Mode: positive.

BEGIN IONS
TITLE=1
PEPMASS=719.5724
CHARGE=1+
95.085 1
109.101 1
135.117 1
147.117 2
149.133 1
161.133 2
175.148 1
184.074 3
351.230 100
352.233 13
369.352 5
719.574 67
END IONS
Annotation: Likely the lipid CE 22:6 (C49H76O2, [M+Na]+). Estimated probability 0.79. tR 4308 s.

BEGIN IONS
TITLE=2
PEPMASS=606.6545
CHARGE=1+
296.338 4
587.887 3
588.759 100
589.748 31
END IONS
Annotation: Likely inorganic or metal-containing ion. Estimated probability 0.80. tR 4298 s.

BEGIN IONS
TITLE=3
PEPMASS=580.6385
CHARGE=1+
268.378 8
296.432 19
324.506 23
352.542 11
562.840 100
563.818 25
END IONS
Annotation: Likely inorganic or metal-containing ion. This scan alone may not settle the call. Estimated probability 0.78. tR 4313 s.

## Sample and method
Species: Homo sapiens
Acquired on: LTQ Orbitrap Velos
Sample metadata: time: 0 h; method: lipidomics LC-MS/MS, positive mode, HSS T3, LTQ Orbitrap Velos; material: primary lung fibroblasts; treatment: mock infection (no virus)
Title: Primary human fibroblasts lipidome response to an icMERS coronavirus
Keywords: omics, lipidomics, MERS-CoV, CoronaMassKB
